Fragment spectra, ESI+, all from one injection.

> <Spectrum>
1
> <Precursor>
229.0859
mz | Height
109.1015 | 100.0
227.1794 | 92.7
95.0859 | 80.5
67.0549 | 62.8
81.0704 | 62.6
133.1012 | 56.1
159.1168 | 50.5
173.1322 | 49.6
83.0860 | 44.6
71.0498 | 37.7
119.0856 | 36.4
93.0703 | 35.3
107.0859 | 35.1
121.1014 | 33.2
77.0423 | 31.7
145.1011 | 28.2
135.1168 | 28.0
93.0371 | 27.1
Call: Tentative composition C14H13O3+. This spectrum alone may not be enough to confirm it. It comes off at 13.9 min.

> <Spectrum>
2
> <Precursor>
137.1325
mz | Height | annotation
135.1169 | 100.0 | 
93.0703 | 69.1 | C7H9+ loss of C3H8
107.0858 | 49.2 | C8H11+ loss of C2H6
67.0549 | 40.6 | C5H7+ loss of C5H10
79.0548 | 35.8 | C6H7+ loss of C4H10
81.0704 | 31.0 | C6H9+ loss of C4H8
121.0887 | 25.2 | 
95.0859 | 24.3 | C7H11+ loss of C3H6
91.0547 | 14.7 | 
69.0705 | 12.9 | C5H9+ loss of C5H8
94.0736 | 12.6 | 
135.0806 | 11.2 | 
108.0892 | 8.4 | 
109.1014 | 7.8 | C8H13+ loss of C2H4
95.0496 | 7.0 | 
119.0856 | 6.8 | 
56.9655 | 5.7 | 
80.0581 | 5.4 | 
Call: Composition C10H17+; not identified further. Confidence 1.00. It comes off at 14.3 min.

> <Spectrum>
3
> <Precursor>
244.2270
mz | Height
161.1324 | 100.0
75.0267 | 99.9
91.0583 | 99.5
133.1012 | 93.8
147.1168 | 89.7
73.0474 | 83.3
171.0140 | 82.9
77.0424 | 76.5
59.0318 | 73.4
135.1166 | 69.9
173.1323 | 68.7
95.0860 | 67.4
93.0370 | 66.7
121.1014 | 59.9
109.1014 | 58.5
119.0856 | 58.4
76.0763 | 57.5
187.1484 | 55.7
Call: Tentative composition C14H30NO2+. It comes off at 14.7 min.

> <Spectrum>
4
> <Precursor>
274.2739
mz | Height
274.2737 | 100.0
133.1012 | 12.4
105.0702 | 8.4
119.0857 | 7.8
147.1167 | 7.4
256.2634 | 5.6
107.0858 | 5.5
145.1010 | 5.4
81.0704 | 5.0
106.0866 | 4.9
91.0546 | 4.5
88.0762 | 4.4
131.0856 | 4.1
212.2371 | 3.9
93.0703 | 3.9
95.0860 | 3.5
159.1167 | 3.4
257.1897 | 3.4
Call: Composition C16H36NO2+; not identified further. It comes off at 14.8 min.

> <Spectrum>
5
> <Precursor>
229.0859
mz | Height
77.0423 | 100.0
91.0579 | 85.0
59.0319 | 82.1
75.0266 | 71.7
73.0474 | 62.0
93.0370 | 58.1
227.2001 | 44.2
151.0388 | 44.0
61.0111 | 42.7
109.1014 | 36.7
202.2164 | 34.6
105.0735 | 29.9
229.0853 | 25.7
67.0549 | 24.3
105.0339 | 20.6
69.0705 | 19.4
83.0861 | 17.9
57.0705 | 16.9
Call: Ion C14H13O3+, likely [M+H]+ of C14H12O3; structure open. Much of the strong signal is not assigned to this ion. It comes off at 14.8 min.

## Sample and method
Organism: Glycine max
Instrument: Q Exactive
Method: positive ion mode, Q Exactive, MS2
Title: Glycine max (soybean)-MS2
